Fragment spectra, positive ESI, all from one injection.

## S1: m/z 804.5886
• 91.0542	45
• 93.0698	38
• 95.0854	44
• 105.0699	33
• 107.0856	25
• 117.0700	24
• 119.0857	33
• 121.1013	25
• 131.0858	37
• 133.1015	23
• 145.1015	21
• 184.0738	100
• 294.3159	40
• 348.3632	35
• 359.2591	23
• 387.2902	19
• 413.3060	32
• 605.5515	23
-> Ion formula probably C47H83NO7P+. A better scan would help confirm this. Eluted at 3566 s.
Peak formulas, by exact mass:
  605.5515 C39H73O4+
  413.3060 C27H41O3+
  387.2902 C25H39O3+
  359.2591 C23H35O3+
  348.3632 C24H46N+
  294.3159 C20H40N+
  184.0738 C5H15NO4P+
  145.1015 C11H13+
  133.1015 C10H13+
  131.0858 C10H11+
  121.1013 C9H13+
  119.0857 C9H11+
  117.0700 C9H9+
  107.0856 C8H11+
  105.0699 C8H9+
  95.0854 C7H11+
  93.0698 C7H9+
  91.0542 C7H7+

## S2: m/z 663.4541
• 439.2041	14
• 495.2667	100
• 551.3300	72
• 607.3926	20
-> Likely Tris(2,4-di-tert-butylphenyl)phosphate, CC(C)(C)c1ccc(OP(=O)(Oc2ccc(C(C)(C)C)cc2C(C)(C)C)Oc2ccc(C(C)(C)C)cc2C(C)(C)C)c(C(C)(C)C)c1 or a close isomer (C42H63O4P, [M+H]+). Class: Organic phosphoric acids and derivatives. Eluted at 3579 s.
Possible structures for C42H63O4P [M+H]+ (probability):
  Tris(2,4-di-tert-butylphenyl)phosphate, CC(C)(C)c1ccc(OP(=O)(Oc2ccc(C(C)(C)C)cc2C(C)(C)C)Oc2ccc(C(C)(C)C)cc2C(C)(C)C)c(C(C)(C)C)c1 (0.40)
  tris(3,5-ditert-butylphenyl) phosphate, CC(C)(C)c1cc(OP(=O)(Oc2cc(C(C)(C)C)cc(C(C)(C)C)c2)Oc2cc(C(C)(C)C)cc(C(C)(C)C)c2)cc(C(C)(C)C)c1 (0.04)
  not listed (0.56)
Peak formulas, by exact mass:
  607.3926 C38H56O4P+ loss of C4H8
  551.3300 C34H48O4P+
  495.2667 C30H40O4P+
  439.2041 C26H32O4P+

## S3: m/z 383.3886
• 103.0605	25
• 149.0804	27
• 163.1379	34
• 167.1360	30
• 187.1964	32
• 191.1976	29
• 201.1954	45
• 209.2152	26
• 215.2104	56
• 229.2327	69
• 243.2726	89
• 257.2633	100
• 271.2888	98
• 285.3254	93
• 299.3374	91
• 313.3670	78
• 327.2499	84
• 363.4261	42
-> Ion formula probably C25H51O2+. A better scan would help confirm this. Much of the strong signal is not assigned to this ion. Eluted at 3581 s.

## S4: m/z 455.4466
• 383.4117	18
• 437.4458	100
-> Ion formula probably C29H59O3+. A better scan would help confirm this. Much of the strong signal is not assigned to this ion. Eluted at 3584 s.

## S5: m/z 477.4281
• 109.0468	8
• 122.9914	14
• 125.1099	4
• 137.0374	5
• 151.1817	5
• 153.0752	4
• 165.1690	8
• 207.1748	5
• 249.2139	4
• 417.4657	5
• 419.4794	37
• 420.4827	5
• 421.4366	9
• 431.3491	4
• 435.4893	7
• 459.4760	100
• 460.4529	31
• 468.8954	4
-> Ion formula probably C29H58NaO3+. Another ion of the same compound would help confirm this. Eluted at 3586 s.

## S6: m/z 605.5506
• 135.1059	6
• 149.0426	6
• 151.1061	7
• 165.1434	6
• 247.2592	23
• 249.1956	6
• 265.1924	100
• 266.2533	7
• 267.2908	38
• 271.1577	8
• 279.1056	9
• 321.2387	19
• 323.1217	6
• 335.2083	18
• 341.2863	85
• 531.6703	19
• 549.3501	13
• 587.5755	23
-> Composition C39H73O4+; not identified further. A better scan would help confirm this. Eluted at 3590 s.

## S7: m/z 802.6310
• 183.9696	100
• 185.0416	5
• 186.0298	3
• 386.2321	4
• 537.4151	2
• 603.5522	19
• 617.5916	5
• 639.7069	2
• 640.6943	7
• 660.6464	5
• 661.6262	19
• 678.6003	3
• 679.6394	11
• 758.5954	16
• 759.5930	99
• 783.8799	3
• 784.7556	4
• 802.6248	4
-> Ion formula probably C45H89NO8P+. A better scan would help confirm this. Eluted at 3593 s.
Peak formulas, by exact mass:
  802.6248 C45H89NO8P+ (precursor)
  759.5930 C43H84O8P+ loss of C2H5N
  661.6262 C40H86O4P+
  603.5522 C43H71O+

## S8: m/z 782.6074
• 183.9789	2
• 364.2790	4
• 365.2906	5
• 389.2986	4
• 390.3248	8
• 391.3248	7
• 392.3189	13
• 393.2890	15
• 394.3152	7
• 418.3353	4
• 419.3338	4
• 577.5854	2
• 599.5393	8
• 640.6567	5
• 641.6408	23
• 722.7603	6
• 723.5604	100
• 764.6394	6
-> Ion formula probably C45H85NO7P+. Eluted at 3601 s.

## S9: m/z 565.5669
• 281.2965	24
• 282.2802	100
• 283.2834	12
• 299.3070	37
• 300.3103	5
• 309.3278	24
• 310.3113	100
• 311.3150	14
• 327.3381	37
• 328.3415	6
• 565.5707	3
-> Likely N-[2-(hexadecanoylamino)ethyl]octadecanamide, CCCCCCCCCCCCCCCCCC(=O)NCCNC(=O)CCCCCCCCCCCCCCC or a close isomer (C36H72N2O2, [M+H]+). Eluted at 3609 s.
Possible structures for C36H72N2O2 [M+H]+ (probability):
  N-[2-(hexadecanoylamino)ethyl]octadecanamide, CCCCCCCCCCCCCCCCCC(=O)NCCNC(=O)CCCCCCCCCCCCCCC (0.73)
  not listed (0.27)
Peak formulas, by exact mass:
  565.5707 C36H73N2O2+ (precursor)
  327.3381 C20H43N2O+
  310.3113 C20H40NO+
  309.3278 C20H41N2+
  299.3070 C18H39N2O+
  282.2802 C18H36NO+
  281.2965 C18H37N2+

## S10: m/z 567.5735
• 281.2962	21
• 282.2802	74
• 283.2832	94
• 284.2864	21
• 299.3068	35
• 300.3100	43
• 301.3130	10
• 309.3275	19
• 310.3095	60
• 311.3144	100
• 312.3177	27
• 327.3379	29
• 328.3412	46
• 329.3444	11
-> Composition C36H73N2O2+; not identified further. What was isolated is the M+2 isotope of that ion. Eluted at 3613 s.

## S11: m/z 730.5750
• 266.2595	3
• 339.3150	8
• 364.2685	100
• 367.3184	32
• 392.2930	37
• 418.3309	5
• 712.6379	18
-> Composition C41H81NO7P+; not identified further. Eluted at 3619 s.

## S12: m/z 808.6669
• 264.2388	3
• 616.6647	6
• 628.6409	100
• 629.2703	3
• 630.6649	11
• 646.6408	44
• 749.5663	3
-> Ion C48H90NO8+, likely [M+H]+ of C48H89NO8; structure open. A better scan would help confirm this. Eluted at 3621 s.
Peak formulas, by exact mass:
  646.6408 C47H82+•
  628.6409 C43H82NO+

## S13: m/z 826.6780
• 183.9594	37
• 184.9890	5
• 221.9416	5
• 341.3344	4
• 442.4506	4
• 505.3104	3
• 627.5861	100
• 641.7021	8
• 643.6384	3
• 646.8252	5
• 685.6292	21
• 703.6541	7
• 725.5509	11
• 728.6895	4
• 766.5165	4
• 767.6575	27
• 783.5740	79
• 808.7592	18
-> Ion formula probably C48H92NO9+. A better scan would help confirm this. Eluted at 3622 s.

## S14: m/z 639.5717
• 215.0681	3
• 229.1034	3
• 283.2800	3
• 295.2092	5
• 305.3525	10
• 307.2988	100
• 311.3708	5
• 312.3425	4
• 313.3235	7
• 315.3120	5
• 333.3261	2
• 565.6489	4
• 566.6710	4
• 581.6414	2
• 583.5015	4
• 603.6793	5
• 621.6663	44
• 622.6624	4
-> Ion formula probably C43H75O3+. A better scan would help confirm this. Eluted at 3625 s.

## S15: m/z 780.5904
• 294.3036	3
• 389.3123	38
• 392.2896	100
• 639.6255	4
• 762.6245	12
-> Composition C45H83NO7P+; not identified further. A better scan would help confirm this. Eluted at 3627 s.

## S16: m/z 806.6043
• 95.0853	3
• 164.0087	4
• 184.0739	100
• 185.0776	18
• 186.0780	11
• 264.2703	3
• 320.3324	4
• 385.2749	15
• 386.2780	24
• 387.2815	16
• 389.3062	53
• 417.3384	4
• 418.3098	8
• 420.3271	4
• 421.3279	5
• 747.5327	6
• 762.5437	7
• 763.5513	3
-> Ion formula probably C47H85NO7P+. Eluted at 3629 s.
Peak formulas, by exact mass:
  762.5437 C44H77NO7P+ loss of C3H8
  747.5327 C44H76O7P+ loss of C3H9N
  420.3271 C29H42NO+
  417.3384 C27H45O3+
  389.3062 C25H41O3+
  385.2749 C25H37O3+
  184.0739 C5H15NO4P+

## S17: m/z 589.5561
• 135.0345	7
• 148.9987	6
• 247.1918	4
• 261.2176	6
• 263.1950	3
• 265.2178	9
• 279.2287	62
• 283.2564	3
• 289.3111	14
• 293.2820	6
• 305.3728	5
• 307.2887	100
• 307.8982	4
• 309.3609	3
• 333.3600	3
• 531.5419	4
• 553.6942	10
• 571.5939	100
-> Composition C39H73O3+; not identified further. A better scan would help confirm this. Eluted at 3632 s.

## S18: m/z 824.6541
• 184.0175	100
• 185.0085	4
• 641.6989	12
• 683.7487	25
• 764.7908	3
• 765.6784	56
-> Composition C48H91NO7P+; not identified further. A better scan would help confirm this. Eluted at 3634 s.

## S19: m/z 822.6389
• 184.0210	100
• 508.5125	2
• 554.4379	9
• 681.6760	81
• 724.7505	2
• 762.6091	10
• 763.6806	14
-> Composition C48H89NO7P+; not identified further. A better scan would help confirm this. Eluted at 3641 s.

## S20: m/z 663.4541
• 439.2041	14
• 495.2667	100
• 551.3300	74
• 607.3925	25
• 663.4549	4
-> Likely Tris(2,4-di-tert-butylphenyl)phosphate, CC(C)(C)c1ccc(OP(=O)(Oc2ccc(C(C)(C)C)cc2C(C)(C)C)Oc2ccc(C(C)(C)C)cc2C(C)(C)C)c(C(C)(C)C)c1 or a close isomer (C42H63O4P, [M+H]+). Class: Organic phosphoric acids and derivatives. Eluted at 3642 s.
Possible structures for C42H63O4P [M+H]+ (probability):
  Tris(2,4-di-tert-butylphenyl)phosphate, CC(C)(C)c1ccc(OP(=O)(Oc2ccc(C(C)(C)C)cc2C(C)(C)C)Oc2ccc(C(C)(C)C)cc2C(C)(C)C)c(C(C)(C)C)c1 (0.40)
  tris(3,5-ditert-butylphenyl) phosphate, CC(C)(C)c1cc(OP(=O)(Oc2cc(C(C)(C)C)cc(C(C)(C)C)c2)Oc2cc(C(C)(C)C)cc(C(C)(C)C)c2)cc(C(C)(C)C)c1 (0.04)
  not listed (0.56)
Peak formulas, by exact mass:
  663.4549 C42H64O4P+ (precursor)
  607.3925 C38H56O4P+ loss of C4H8
  551.3300 C34H48O4P+
  495.2667 C30H40O4P+
  439.2041 C26H32O4P+

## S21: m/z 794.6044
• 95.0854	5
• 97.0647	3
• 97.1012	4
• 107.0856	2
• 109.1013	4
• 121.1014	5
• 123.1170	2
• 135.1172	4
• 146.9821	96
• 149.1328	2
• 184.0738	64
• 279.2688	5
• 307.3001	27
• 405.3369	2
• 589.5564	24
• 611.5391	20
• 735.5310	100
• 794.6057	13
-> A weak lead: PC O-36:2, C44H86NO7P, [M+Na]+. Eluted at 3647 s.
Peak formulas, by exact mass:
  794.6057 C44H86NNaO7P+ (precursor)
  735.5310 C41H77NaO7P+ loss of C3H9N
  589.5564 C39H73O3+
  307.3001 C21H39O+
  279.2688 C19H35O+
  146.9821 C2H5NaO4P+
  135.1172 C10H15+
  121.1014 C9H13+
  95.0854 C7H11+

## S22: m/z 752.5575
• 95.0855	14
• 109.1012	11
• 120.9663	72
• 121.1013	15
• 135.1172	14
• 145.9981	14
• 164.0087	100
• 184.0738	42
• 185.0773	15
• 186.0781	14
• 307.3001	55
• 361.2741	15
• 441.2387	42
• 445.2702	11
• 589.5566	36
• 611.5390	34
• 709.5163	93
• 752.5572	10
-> Ion formula probably C41H80NNaO7P+. Another ion of the same compound would help confirm this. Eluted at 3654 s.
Peak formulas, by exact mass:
  752.5572 C41H80NNaO7P+ (precursor)
  709.5163 C39H75NaO7P+ loss of C2H5N
  611.5390 C39H72NaO3+
  589.5566 C39H73O3+
  445.2702 C21H43NaO6P+
  441.2387 C21H39NaO6P+
  361.2741 C23H37O3+
  307.3001 C21H39O+
  164.0087 C2H8NNaO4P+
  145.9981 C2H6NNaO3P+
  135.1172 C10H15+
  121.1013 C9H13+
  109.1012 C8H13+
  95.0855 C7H11+

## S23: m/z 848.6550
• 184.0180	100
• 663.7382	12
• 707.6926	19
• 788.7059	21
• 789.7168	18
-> Ion formula probably C50H91NO7P+. A better scan would help confirm this. Much of the strong signal is not assigned to this ion. Eluted at 3655 s.

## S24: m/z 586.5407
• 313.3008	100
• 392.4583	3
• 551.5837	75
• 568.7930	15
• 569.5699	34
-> Ion formula probably C35H72NO5+. A better scan would help confirm this. Much of the strong signal is not assigned to this ion. Eluted at 3659 s.

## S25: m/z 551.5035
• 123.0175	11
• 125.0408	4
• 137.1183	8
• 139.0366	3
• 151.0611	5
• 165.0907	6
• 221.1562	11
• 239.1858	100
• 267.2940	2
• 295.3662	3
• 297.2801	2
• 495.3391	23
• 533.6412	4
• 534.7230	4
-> Ion formula probably C35H67O4+. A better scan would help confirm this. Eluted at 3660 s.

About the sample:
Organism: Homo sapiens
Mass spectrometer: LTQ Orbitrap Velos
Study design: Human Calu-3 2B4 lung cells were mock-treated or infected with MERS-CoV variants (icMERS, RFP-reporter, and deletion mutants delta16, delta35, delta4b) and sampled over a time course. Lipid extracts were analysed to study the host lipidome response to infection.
Sample: method: lipidomics, positive mode; time: 12 hours; treatment: mock infection; material: Calu-3 2B4 cells
Dataset: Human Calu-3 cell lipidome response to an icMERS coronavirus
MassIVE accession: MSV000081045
